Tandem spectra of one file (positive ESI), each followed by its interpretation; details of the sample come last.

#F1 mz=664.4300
89.0598:1000 <C4H9O2+>, 133.0859:430 <C6H13O3+>, 567.4468:296 <C30H63O9+ loss of H3NO3S>, 85.1013:211 <C6H13+>, 584.4730:156, 177.1122:108 <C8H17O4+>, 87.0443:56 <C4H7O2+>, 285.2789:53 <C18H37O2+>, 371.2284:51 <C16H35O9+>, 97.1013:44 <C7H13+>, 117.0911:43 <C6H13O2+>, 329.3047:43 <C20H41O3+>, 83.0856:34
Annotation: [M+NH4]+ of C30H62O12S; a weak lead is CCCCCCCCCCCCCCOCCOCCOCCOCCOCCOCCOCCOCCOS(=O)(=O)O or something close to it. Class: Organic sulfuric acids and derivatives. Estimated probability 0.70. Observed at 7.0 min.
Ranked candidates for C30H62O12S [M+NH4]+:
  70% CCCCCCCCCCCCCCOCCOCCOCCOCCOCCOCCOCCOCCOS(=O)(=O)O
  30% none of these

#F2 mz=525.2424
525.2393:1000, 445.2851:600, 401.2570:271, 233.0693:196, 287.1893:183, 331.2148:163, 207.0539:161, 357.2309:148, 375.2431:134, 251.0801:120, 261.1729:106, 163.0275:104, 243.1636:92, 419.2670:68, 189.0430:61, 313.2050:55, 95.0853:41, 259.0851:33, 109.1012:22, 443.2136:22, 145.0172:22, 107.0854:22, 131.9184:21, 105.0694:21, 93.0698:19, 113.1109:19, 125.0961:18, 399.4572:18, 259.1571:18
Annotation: Losses from the precursor: SO3 to 445.2851. By mass alone: 95.0853 C7H11+. Formula: undetermined. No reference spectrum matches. Observed at 6.0 min.

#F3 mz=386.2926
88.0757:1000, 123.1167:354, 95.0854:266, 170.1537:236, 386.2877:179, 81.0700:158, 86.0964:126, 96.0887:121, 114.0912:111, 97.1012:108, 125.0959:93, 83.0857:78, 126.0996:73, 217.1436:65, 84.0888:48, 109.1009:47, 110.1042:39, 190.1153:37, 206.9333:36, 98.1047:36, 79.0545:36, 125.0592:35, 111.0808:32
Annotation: By mass alone: 170.1537 C10H20NO+, 125.0959 C8H13O+, 123.1167 C9H15+, 114.0912 C6H12NO+, 97.1012 C7H13+, 95.0854 C7H11+, 88.0757 C4H10NO+, 86.0964 C5H12N+, 83.0857 C6H11+, 81.0700 C6H9+. Formula: undetermined. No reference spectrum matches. Observed at 4.4 min.

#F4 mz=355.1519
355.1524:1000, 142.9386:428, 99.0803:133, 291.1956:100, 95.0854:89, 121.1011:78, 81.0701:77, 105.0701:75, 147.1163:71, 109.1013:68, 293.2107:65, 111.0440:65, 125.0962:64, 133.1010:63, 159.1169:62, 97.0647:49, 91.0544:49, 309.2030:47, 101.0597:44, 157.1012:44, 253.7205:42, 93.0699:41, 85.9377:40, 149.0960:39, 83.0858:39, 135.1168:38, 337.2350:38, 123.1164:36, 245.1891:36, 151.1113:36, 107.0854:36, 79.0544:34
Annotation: By mass alone: 159.1169 C12H15+, 157.1012 C12H13+, 151.1113 C10H15O+, 149.0960 C10H13O+, 147.1163 C11H15+, 135.1168 C10H15+, 133.1010 C10H13+, 125.0962 C8H13O+, 123.1164 C9H15+, 121.1011 C9H13+, 111.0440 C6H7O2+, 109.1013 C8H13+, 107.0854 C8H11+, 105.0701 C8H9+, 101.0597 C5H9O2+, 99.0803 C6H11O+, 97.0647 C6H9O+, 95.0854 C7H11+, 93.0699 C7H9+, 91.0544 C7H7+, 83.0858 C6H11+, 81.0701 C6H9+, 79.0544 C6H7+. Formula: undetermined. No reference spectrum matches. Observed at 5.7 min.

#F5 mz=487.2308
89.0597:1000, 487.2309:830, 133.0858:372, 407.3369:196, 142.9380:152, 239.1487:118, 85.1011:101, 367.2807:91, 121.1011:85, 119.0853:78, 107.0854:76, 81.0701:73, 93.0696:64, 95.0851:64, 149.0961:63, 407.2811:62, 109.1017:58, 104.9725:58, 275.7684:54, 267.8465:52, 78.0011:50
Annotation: By mass alone: 149.0961 C10H13O+, 133.0858 C6H13O3+, 121.1011 C9H13+, 119.0853 C9H11+, 107.0854 C8H11+, 95.0851 C7H11+, 93.0696 C7H9+, 89.0597 C4H9O2+, 85.1011 C6H13+, 81.0701 C6H9+. Formula: undetermined. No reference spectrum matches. Observed at 6.0 min.

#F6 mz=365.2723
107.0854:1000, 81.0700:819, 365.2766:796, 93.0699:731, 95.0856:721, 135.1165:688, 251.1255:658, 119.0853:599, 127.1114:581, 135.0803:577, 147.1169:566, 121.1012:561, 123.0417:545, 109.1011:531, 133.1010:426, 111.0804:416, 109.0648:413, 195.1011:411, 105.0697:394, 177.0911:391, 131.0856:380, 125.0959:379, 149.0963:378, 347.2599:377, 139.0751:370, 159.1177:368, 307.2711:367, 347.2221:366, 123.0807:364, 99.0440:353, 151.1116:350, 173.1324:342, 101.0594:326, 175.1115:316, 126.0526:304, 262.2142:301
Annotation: By mass alone: 173.1324 C13H17+, 151.1116 C10H15O+, 149.0963 C10H13O+, 147.1169 C11H15+, 135.1165 C10H15+, 135.0803 C9H11O+, 133.1010 C10H13+, 131.0856 C10H11+, 127.1114 C8H15O+, 125.0959 C8H13O+, 123.0807 C8H11O+, 121.1012 C9H13+, 119.0853 C9H11+, 111.0804 C7H11O+, 109.1011 C8H13+, 109.0648 C7H9O+, 107.0854 C8H11+, 105.0697 C8H9+, 101.0594 C5H9O2+, 99.0440 C5H7O2+, 95.0856 C7H11+, 93.0699 C7H9+, 81.0700 C6H9+. Tentative formulas, best first: C19H41O4S+ 0.20. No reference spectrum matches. Observed at 4.6 min.

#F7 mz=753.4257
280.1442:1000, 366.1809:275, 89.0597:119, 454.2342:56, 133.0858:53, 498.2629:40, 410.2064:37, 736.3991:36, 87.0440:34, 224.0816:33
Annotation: By mass alone: 133.0858 C6H13O3+, 89.0597 C4H9O2+. Formula: undetermined. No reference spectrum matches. Observed at 6.3 min.

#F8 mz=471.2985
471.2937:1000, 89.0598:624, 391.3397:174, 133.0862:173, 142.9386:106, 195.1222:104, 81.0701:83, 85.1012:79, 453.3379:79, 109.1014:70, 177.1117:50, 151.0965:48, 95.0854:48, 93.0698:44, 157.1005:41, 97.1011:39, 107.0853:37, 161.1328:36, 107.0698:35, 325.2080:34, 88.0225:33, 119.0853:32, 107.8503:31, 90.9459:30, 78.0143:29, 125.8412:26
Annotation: By mass alone: 161.1328 C12H17+, 151.0965 C6H15O4+, 133.0862 C6H13O3+, 119.0853 C9H11+, 109.1014 C8H13+, 107.0853 C8H11+, 107.0698 C4H11O3+, 97.1011 C7H13+, 95.0854 C7H11+, 93.0698 C7H9+, 89.0598 C4H9O2+, 85.1012 C6H13+, 81.0701 C6H9+. Formula: undetermined. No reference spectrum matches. Observed at 6.8 min.

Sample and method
Study organism: Homo sapiens
Mass spectrometer: Q Exactive
Preparation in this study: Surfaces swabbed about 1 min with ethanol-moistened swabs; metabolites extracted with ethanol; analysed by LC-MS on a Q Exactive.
Extract: ethanol
Material: surface swab
Setting: house
Title: Homechem LCMS data
Tags: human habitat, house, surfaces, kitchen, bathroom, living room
